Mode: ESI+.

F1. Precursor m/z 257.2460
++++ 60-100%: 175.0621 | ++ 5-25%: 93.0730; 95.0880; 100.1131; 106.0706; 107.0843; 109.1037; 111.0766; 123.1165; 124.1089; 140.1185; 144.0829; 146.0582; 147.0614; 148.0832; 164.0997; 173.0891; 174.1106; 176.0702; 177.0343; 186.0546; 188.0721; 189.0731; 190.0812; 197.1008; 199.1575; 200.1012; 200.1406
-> Best ion formula, uncertain: C16H33O2+. Some main peaks are unassigned, so the spectrum may be mixed. tR 515 s.

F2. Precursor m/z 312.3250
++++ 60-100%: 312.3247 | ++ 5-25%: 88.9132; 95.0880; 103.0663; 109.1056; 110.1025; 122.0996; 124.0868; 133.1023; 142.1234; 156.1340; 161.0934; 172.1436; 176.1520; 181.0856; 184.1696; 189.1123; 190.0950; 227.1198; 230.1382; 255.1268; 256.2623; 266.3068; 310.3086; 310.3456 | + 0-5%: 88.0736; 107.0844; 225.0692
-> Best ion formula, uncertain: C20H42NO+. tR 552 s.

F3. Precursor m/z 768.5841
++++ 60-100%: 184.0722 [C5H15NO4P+] | ++ 5-25%: 146.9805; 164.0077; 185.0741; 624.4904 [C33H71NO7P+]; 629.5569; 709.5198; 768.5807 [C44H83NO7P+ precursor] | + 0-5%: 144.1117; 165.0102; 201.1714; 389.3044 [C25H41O3+]; 511.5634; 605.5333; 625.5138; 628.5488; 710.5159; 724.4924; 766.5613
-> Best ion formula, uncertain: C44H83NO7P+. Class: Glycerophospholipids. Confidence 0.75. tR 562 s.

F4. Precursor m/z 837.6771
++++ 60-100%: 184.0720 [C5H15NO4P+] | ++ 5-25%: 124.0757 [C7H10NO+]; 185.0750; 186.0725; 198.9724; 204.0847; 330.1911; 366.1486; 387.2906; 441.4420; 450.3234; 482.5255 [C32H68NO+]; 494.5588; 495.5639; 517.3843; 536.4072 [C28H59NO6P+]; 575.5052; 577.5358; 581.6085; 618.0218; 680.4117; 684.6808; 778.6062 [C46H85NO6P+]; 780.5588; 780.8173; 833.7151; 834.6026; 835.6066
-> Likely the lipid SM 44:4;O2 (C49H93N2O6P, [M+H]+). This scan alone may not settle the call. Confidence 0.70. tR 534 s.

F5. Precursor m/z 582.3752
++++ 60-100%: 397.3682 [C25H49O3+] | +++ 25-60%: 95.0860 [C7H11+]; 155.0090 [C3H8O5P+]; 398.3708; 399.3672; 410.3613 [C25H48NO3+] | ++ 5-25%: 106.0480; 109.1055; 118.0870 [C5H12NO2+]; 173.0189; 181.1924; 204.0854 [C8H14NO5+]; 206.0385; 211.0818; 258.2751; 260.1688; 274.0965; 286.3059; 298.3155; 321.2360; 339.2356; 341.3405 [C22H45O2+]; 397.4279; 400.3677; 417.8332; 477.3126; 502.4938; 524.0385
-> A weak lead: PS O-22:0, C28H56NO9P, [M+H]+. Confidence 0.58. tR 504 s.

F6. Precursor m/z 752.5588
++++ 60-100%: 184.0715 [C5H15NO4P+] | +++ 25-60%: 709.3794 | ++ 5-25%: 146.9782; 164.0044; 185.0754; 187.0947 [C9H15O4+]; 201.1290; 204.0908; 307.2961 [C21H39O+]; 308.2988; 361.2743 [C23H37O3+]; 362.2791; 364.2528; 392.2865; 393.2899; 421.2499 [C24H38O4P+]; 494.5655 [C34H72N+]; 551.4886; 570.5224 [C38H68NO2+]; 611.5452; 613.5518 [C41H73O3+]; 697.4838; 709.4572; 710.3825; 711.3854; 712.3824; 749.5581; 750.6338
-> Best ion formula, uncertain: C43H79NO7P+. This scan alone may not settle the call. Confidence 0.72. tR 552 s.

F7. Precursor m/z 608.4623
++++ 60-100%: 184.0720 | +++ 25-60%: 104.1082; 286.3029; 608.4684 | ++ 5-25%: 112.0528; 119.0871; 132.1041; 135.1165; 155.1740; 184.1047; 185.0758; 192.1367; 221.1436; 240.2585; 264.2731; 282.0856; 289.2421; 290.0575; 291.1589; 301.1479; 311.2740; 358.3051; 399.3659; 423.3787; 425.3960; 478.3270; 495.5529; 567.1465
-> Ion C32H67NO7P+, likely [M+H]+ of C32H66NO7P; structure open. tR 504 s.

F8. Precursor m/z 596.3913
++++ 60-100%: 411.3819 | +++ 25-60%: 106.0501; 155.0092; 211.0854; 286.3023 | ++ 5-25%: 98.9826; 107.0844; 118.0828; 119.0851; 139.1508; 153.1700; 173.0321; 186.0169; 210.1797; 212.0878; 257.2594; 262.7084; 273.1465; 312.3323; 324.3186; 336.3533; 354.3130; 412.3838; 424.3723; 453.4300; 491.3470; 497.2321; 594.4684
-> Best ion formula, uncertain: C29H59NO9P+. This scan alone may not settle the call. tR 540 s.

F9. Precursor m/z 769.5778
++++ 60-100%: 184.0720 [C5H15NO4P+] | ++ 5-25%: 124.9986; 138.0555 [C7H8NO2+]; 164.0081; 185.0784; 204.0855; 230.0894; 270.3120; 366.1449; 366.3275; 432.3053; 475.3497; 476.3558; 494.5593; 597.4934 [C31H70N2O6P+]; 627.5349; 629.5497; 631.5623; 721.0323; 732.4686; 741.5350; 758.5638; 759.5769; 760.5917; 761.5894; 763.5331; 766.5672; 767.5729
-> Likely the lipid SM 38:4;O3 (C43H81N2O7P, [M+H]+). Confidence 0.75. tR 538 s.

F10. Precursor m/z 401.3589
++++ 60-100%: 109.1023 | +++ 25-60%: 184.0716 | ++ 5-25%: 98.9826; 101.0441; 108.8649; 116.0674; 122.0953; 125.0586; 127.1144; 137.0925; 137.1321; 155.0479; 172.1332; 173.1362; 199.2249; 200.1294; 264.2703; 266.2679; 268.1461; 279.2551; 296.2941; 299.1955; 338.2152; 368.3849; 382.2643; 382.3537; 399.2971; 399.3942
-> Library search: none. Formula: undetermined. Low-mass fragments fit 172.1332 C9H18NO2+, 137.1321 C10H17+. tR 532 s.

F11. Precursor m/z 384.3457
++++ 60-100%: 308.3288 [C21H42N+] | ++ 5-25%: 95.0841 [C7H11+]; 97.1009 [C7H13+]; 101.0600 [C5H9O2+]; 114.0545 [C5H8NO2+]; 119.0850 [C9H11+]; 120.0915; 127.0403; 131.0826; 133.0656; 184.0734; 185.1528 [C11H21O2+]; 233.2269; 239.2582; 268.3039; 269.2017; 278.2824 [C19H36N+]; 290.1728; 293.1672; 309.3319; 310.3054; 311.1842; 312.3427; 322.3105 [C21H40NO+]; 324.3174; 332.3313; 336.3421; 340.3059
-> Best ion formula, uncertain: C23H46NO3+. Confidence 0.61. tR 487 s.

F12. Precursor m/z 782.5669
++++ 60-100%: 184.0726 [C5H15NO4P+] | ++ 5-25%: 146.9823; 185.0767; 597.4860; 721.4735; 722.4819; 723.4932 [C41H72O8P+]; 780.5487; 782.5659 [C44H81NO8P+ precursor] | + 0-5%: 118.9332; 389.3018 [C25H41O3+]; 390.3091; 579.5356; 599.5021
-> Best ion formula, uncertain: C44H81NO8P+. Confidence 0.70. tR 487 s.

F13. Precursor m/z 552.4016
++++ 60-100%: 411.3814 [C26H51O3+] | ++ 5-25%: 97.1048; 104.1082; 121.0300; 125.1363; 134.0535; 144.1020 [C7H14NO2+]; 155.0107 [C3H8O5P+]; 167.1389; 173.0174; 176.0333; 184.0761 [C12H10NO+]; 184.2073; 186.1225; 208.1671; 213.2021; 256.2658; 282.2695; 286.3029; 340.3609; 347.1647; 377.3966; 380.3804; 412.3853; 491.3432; 494.5599; 520.5995; 550.6280
-> Best ion formula, uncertain: C28H59NO7P+. Class: Glycerophospholipids. Confidence 0.66. tR 543 s.

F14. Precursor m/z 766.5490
++++ 60-100%: 184.0721 [C5H15NO4P+] | ++ 5-25%: 164.0078; 185.0745; 186.0790; 625.5188; 709.5189 | + 0-5%: 98.9826; 116.0717; 120.9669; 124.9996 [C2H6O4P+]; 146.9808; 291.1897; 441.3084; 494.5570; 563.5353; 585.5159; 603.5356; 626.5153; 627.5276; 707.4892; 711.5181; 723.4904; 762.5808; 763.6079; 764.5960
-> Ion C40H81NO10P+, likely [M+H]+ of C40H80NO10P; structure open. Class: Glycerophospholipids. This scan alone may not settle the call. Confidence 0.78. tR 575 s.

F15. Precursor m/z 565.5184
++++ 60-100%: 247.2400 [C18H31+]; 265.2509 [C18H33O+]; 286.3102 | +++ 25-60%: 135.1157 [C10H15+]; 149.1323 [C11H17+]; 181.1586 [C12H21O+]; 223.2040 [C15H27O+]; 283.2617 [C18H35O2+]; 423.3813 [C27H51O3+] | ++ 5-25%: 97.0669; 111.1164 [C8H15+]; 115.0760 [C6H11O2+]; 121.1016 [C9H13+]; 123.1153 [C9H15+]; 139.1108 [C9H15O+]; 143.1087; 149.0218; 151.1455; 153.1271 [C10H17O+]; 163.1456; 171.1332; 177.1634 [C13H21+]; 184.0684; 191.1770; 241.2182; 284.2914; 300.2854; 521.5792
-> Best ion formula, uncertain: C36H69O4+. Class: Fatty Acyls. Confidence 0.86. tR 526 s.

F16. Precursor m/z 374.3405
++++ 60-100%: 150.0911 [C9H12NO+] | +++ 25-60%: 105.0712; 374.3386 [C25H44NO+ precursor] | ++ 5-25%: 109.0995; 117.0548; 119.0830; 120.0808 [C8H10N+]; 132.0828; 133.0772; 134.0887; 162.1272 [C11H16N+]; 165.1686; 184.0700; 189.1426; 211.0974; 225.0963; 248.1368; 266.0508; 268.2701; 272.2866; 283.2694; 299.0720; 319.1912; 327.1640; 329.2024; 331.1530; 347.1689; 372.3040
-> Best ion formula, uncertain: C25H44NO+. Confidence 0.83. tR 585 s.

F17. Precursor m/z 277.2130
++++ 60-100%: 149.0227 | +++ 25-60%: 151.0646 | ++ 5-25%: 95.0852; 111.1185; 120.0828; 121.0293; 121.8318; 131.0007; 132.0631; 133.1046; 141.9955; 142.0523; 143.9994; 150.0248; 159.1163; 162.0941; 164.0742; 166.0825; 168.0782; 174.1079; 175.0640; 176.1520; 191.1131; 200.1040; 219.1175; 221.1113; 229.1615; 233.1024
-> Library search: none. Formula: undetermined. Low-mass fragments fit 95.0852 C7H11+. tR 464 s.

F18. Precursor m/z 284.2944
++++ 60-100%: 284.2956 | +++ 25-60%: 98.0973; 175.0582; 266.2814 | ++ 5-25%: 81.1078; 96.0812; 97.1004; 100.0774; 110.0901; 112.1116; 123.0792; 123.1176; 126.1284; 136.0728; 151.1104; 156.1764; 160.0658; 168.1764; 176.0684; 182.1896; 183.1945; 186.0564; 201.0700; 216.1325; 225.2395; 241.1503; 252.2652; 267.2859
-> Best ion formula, uncertain: C18H38NO+. tR 570 s.

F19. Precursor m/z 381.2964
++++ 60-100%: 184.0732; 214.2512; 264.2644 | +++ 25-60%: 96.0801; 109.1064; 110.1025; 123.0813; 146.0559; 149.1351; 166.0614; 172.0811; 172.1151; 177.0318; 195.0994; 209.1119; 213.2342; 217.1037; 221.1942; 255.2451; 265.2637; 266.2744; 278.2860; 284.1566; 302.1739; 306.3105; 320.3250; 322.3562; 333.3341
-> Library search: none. Formula: undetermined. Low-mass fragments fit 96.0801 C6H10N+. tR 525 s.

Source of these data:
Species: Homo sapiens
Instrument: maXis
Sample: material: cystic fibrosis sputum; dose: pH 5.5; clinical group: cystic fibrosis; treatment: culture in medium at set pH
Title: WinCF pH Experiment Dec 2015
